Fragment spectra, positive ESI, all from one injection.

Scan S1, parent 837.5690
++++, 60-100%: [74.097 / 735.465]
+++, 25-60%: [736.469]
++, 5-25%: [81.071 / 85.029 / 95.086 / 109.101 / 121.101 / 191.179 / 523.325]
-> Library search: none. Formula: undetermined. Small ions: 109.101 C8H13+, 95.086 C7H11+, 85.029 C4H5O2+. RT 665 s.

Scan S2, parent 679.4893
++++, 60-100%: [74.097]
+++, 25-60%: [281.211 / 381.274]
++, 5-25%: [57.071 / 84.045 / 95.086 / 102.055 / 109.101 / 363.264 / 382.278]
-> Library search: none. Formula: undetermined. Small ions: 109.101 C8H13+, 102.055 C4H8NO2+, 95.086 C7H11+, 84.045 C4H6NO+. RT 659 s.

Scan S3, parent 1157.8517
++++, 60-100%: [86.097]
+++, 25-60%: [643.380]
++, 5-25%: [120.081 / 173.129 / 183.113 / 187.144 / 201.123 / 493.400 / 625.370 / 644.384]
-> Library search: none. Formula: undetermined. Small ions: 120.081 C8H10N+, 86.097 C5H12N+. RT 677 s.

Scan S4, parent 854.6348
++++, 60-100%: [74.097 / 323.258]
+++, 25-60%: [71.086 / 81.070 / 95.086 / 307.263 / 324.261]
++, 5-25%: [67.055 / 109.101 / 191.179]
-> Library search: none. Formula: undetermined. Small ions: 109.101 C8H13+, 95.086 C7H11+, 81.070 C6H9+. RT 658 s.

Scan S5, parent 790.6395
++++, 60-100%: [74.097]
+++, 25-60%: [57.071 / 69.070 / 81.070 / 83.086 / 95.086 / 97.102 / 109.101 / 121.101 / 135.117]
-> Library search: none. Formula: undetermined. Small ions: 109.101 C8H13+, 97.102 C7H13+, 95.086 C7H11+, 83.086 C6H11+, 81.070 C6H9+, 74.097 C4H12N+. RT 676 s.

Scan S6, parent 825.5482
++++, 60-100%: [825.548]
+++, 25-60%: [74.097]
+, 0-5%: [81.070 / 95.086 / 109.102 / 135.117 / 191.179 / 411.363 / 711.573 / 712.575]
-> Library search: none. Formula: undetermined. Small ions: 109.102 C8H13+, 95.086 C7H11+, 81.070 C6H9+. RT 677 s.

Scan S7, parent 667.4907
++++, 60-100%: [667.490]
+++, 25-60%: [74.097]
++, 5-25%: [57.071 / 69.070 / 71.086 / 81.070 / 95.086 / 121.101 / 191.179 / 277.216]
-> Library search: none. Formula: undetermined. Small ions: 95.086 C7H11+, 81.070 C6H9+, 74.097 C4H12N+, 69.070 C5H9+. RT 671 s.

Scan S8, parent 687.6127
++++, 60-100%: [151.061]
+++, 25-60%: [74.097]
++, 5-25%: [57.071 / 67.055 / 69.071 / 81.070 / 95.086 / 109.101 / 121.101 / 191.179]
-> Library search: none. Formula: undetermined. Small ions: 151.061 C6H7N4O+, 109.101 C8H13+, 95.086 C7H11+, 81.070 C6H9+. RT 663 s.

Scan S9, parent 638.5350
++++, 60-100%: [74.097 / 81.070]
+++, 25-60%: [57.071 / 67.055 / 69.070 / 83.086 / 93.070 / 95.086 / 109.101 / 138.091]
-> Best ion formula, uncertain: C38H72NO6+. Confidence 0.83. RT 678 s.
Peaks: 57.071 C4H9+; 67.055 C5H7+; 69.070 C5H9+; 81.070 C6H9+; 83.086 C6H11+; 93.070 C7H9+; 95.086 C7H11+; 109.101 C8H13+

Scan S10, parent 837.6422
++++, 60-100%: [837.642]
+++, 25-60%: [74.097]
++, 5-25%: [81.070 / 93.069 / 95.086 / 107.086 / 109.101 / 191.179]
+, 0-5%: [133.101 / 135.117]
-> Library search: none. Formula: undetermined. Small ions: 109.101 C8H13+, 107.086 C8H11+, 95.086 C7H11+, 81.070 C6H9+. RT 677 s.

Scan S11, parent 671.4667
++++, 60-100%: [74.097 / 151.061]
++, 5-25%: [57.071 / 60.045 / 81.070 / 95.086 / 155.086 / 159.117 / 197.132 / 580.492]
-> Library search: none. Formula: undetermined. Small ions: 155.086 C12H11+, 151.061 C6H7N4O+, 95.086 C7H11+, 81.070 C6H9+, 74.097 C4H12N+. RT 663 s.

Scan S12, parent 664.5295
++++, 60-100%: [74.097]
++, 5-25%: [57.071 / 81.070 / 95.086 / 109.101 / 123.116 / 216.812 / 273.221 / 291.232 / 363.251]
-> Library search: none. Formula candidates: C43H70NO4+ (68% of fragment height). If C43H70NO4+: fragments: 291.232 C19H31O2+, 273.221 C19H29O+, 109.101 C8H13+, 95.086 C7H11+, 81.070 C6H9+, 74.097 C4H12N+, 57.071 C4H9+. RT 671 s.

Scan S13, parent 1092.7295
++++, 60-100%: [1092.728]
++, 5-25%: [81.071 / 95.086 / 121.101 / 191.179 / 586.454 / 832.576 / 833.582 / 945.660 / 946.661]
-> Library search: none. Formula: undetermined. Small ions: 95.086 C7H11+. RT 661 s.

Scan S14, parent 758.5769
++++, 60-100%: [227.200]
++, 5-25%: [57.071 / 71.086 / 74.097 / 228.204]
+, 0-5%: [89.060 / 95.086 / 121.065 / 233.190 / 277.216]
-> Likely CCCCCCCCCCCC(=O)OCCOCCOCCOCCOCCOCCOCCOCCOc1ccc(CCCCCCCC)cc1 or a close isomer (C42H76O10, [M+NH4]+). Class: Benzene and substituted derivatives. Confidence 0.74. RT 666 s.
Peaks: 57.071 C4H9+; 71.086 C5H11+; 227.200 C14H27O2+
Possible structures for C42H76O10 [M+NH4]+ (probability): 0.74 CCCCCCCCCCCC(=O)OCCOCCOCCOCCOCCOCCOCCOCCOc1ccc(CCCCCCCC)cc1; 0.26 other

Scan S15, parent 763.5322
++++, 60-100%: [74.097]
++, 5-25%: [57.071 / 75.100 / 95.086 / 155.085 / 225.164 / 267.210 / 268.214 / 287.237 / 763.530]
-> Ion formula C42H76NaO10+; adduct and structure open. Another ion of the same compound would help confirm this. Some main peaks are unassigned, so the spectrum may be mixed. RT 662 s.

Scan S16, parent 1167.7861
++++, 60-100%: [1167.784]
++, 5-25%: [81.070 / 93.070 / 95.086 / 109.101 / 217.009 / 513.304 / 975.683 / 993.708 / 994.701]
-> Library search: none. Formula: undetermined. Small ions: 109.101 C8H13+, 95.086 C7H11+, 93.070 C7H9+, 81.070 C6H9+. RT 675 s.

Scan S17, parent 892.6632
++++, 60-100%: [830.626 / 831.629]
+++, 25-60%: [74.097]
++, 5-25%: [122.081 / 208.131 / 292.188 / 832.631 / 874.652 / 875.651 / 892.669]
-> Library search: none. Formula: undetermined. Small ions: 122.081 C4H12NO3+, 74.097 C4H12N+. RT 674 s.

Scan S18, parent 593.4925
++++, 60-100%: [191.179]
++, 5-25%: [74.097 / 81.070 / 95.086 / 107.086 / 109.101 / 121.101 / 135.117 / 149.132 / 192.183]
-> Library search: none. Formula: undetermined. Small ions: 109.101 C8H13+, 107.086 C8H11+, 95.086 C7H11+, 81.070 C6H9+, 74.097 C4H12N+. RT 678 s.

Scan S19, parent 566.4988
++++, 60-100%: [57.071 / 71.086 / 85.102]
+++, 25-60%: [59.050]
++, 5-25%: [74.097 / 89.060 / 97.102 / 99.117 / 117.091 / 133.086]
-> Likely formula C31H64O7 ([M+NH4]+, ion C31H68NO7+). Confidence 0.82. RT 675 s.
Peaks: 57.071 C4H9+; 59.050 C3H7O+; 71.086 C5H11+; 85.102 C6H13+; 97.102 C7H13+; 99.117 C7H15+; 117.091 C6H13O2+
Possible structures for C31H64O7 [M+NH4]+ (probability): 0.11 CCCCCCCCCCCCCCCOCC(C)OCC(C)OCC(C)OCC(C)OCCOCCO; 0.07 CCCCCCCCCCCCCCCCOCC(C)OCC(C)OCC(C)OCCOCCOCCO (in silico); 0.05 CCCCCCCCCCCCCOCC(C)OCC(C)OCC(C)OCC(C)OCC(C)OCC(C)O (in silico); 0.77 other

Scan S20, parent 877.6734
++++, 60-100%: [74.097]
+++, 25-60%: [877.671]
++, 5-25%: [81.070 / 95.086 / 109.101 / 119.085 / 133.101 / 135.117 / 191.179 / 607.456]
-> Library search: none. Formula: undetermined. Small ions: 119.085 C9H11+, 109.101 C8H13+, 95.086 C7H11+, 74.097 C4H12N+. RT 667 s.

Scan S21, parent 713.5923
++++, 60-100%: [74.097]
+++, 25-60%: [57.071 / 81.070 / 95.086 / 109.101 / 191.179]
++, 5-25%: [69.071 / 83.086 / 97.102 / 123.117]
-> Best ion formula, uncertain: C42H81O8+. Confidence 0.59. RT 664 s.
Peaks: 57.071 C4H9+; 69.071 C5H9+; 81.070 C6H9+; 83.086 C6H11+; 95.086 C7H11+; 97.102 C7H13+; 109.101 C8H13+; 191.179 C14H23+

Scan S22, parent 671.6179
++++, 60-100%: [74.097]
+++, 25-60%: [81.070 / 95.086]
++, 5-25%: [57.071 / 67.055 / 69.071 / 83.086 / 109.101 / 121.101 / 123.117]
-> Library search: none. Formula: undetermined. Small ions: 109.101 C8H13+, 95.086 C7H11+, 83.086 C6H11+, 81.070 C6H9+, 74.097 C4H12N+. RT 669 s.

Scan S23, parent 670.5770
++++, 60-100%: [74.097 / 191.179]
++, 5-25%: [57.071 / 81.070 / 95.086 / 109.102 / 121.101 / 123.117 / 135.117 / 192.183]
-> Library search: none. Formula: undetermined. Small ions: 109.102 C8H13+, 95.086 C7H11+, 81.070 C6H9+. RT 659 s.

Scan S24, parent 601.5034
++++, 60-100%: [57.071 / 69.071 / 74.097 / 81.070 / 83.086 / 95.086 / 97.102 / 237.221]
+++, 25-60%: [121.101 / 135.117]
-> Best ion formula, uncertain: C35H69O7+. RT 661 s.
Peaks: 57.071 C4H9+; 69.071 C5H9+; 81.070 C6H9+; 83.086 C6H11+; 95.086 C7H11+; 97.102 C7H13+; 237.221 C16H29O+

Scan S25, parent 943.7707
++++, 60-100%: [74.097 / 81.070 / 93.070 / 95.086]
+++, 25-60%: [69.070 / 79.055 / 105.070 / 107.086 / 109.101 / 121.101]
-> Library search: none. Formula: undetermined. Small ions: 109.101 C8H13+, 107.086 C8H11+, 105.070 C8H9+, 95.086 C7H11+, 93.070 C7H9+, 81.070 C6H9+, 79.055 C6H7+, 74.097 C4H12N+, 69.070 C5H9+. RT 674 s.

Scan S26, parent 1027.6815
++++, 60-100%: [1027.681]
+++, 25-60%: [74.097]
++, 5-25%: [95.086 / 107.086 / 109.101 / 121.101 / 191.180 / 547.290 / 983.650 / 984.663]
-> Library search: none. Formula: undetermined. Small ions: 109.101 C8H13+, 107.086 C8H11+, 95.086 C7H11+, 74.097 C4H12N+. RT 677 s.

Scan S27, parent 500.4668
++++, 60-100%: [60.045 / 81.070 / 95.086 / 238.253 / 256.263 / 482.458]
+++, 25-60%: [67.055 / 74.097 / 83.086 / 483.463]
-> Probably Cer 30:0;O3, C30H61NO4, as [M+H]+. Confidence 0.76. RT 668 s.
Peaks: 60.045 C2H6NO+; 67.055 C5H7+; 74.097 C4H12N+; 81.070 C6H9+; 83.086 C6H11+; 95.086 C7H11+; 238.253 C16H32N+; 482.458 C30H60NO3+ (loss of H2O)

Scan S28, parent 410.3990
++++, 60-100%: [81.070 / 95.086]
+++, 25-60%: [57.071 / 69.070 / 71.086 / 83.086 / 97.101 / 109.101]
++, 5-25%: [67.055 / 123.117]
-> Best ion formula, uncertain: C26H52NO2+. Confidence 0.58. RT 666 s.
Peaks: 57.071 C4H9+; 67.055 C5H7+; 69.070 C5H9+; 71.086 C5H11+; 81.070 C6H9+; 83.086 C6H11+; 95.086 C7H11+; 97.101 C7H13+; 109.101 C8H13+

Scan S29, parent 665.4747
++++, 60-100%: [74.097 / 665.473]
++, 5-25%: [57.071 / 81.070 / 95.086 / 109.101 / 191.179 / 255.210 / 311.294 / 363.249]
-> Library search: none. Formula: undetermined. Small ions: 109.101 C8H13+, 95.086 C7H11+, 81.070 C6H9+, 74.097 C4H12N+. RT 666 s.

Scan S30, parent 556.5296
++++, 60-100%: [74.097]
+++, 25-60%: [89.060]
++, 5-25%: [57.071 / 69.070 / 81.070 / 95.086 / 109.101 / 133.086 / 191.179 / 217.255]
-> Best ion formula, uncertain: C34H70NO4+. Confidence 0.60. RT 666 s.
Peaks: 57.071 C4H9+; 69.070 C5H9+; 81.070 C6H9+; 95.086 C7H11+; 109.101 C8H13+; 191.179 C14H23+

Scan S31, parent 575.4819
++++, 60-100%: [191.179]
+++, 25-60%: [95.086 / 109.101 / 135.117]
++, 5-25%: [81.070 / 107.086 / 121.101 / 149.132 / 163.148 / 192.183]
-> Best ion formula, uncertain: C40H63O2+. This spectrum alone may not be enough to confirm it. Confidence 0.61. RT 669 s.
Peaks: 81.070 C6H9+; 95.086 C7H11+; 107.086 C8H11+; 109.101 C8H13+; 149.132 C11H17+; 163.148 C12H19+; 191.179 C14H23+

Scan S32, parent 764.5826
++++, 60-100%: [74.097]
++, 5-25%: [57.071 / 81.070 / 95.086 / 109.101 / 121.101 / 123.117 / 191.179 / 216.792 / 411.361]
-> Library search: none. Formula: undetermined. Small ions: 109.101 C8H13+, 95.086 C7H11+, 81.070 C6H9+, 74.097 C4H12N+. RT 661 s.

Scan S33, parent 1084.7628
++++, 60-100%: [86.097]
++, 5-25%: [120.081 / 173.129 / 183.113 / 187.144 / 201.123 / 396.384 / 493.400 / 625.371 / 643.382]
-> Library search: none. Formula: undetermined. Small ions: 120.081 C8H10N+, 86.097 C5H12N+. RT 677 s.

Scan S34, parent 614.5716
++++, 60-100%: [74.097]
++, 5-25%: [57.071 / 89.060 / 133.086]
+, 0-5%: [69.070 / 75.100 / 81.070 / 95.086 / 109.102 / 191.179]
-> Best ion formula, uncertain: C37H76NO5+. This spectrum alone may not be enough to confirm it. Confidence 0.52. RT 671 s.
Peaks: 57.071 C4H9+; 95.086 C7H11+

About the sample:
Source given for the study: environmental samples
Acquired on: Q Exactive HF
Preparation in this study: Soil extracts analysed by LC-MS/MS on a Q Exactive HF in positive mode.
This injection: material: forest soil; setting: forest; method: positive mode LC-MS/MS, Q Exactive HF
Study: Tuebingen Forest Soil Meta-Metabolome
MassIVE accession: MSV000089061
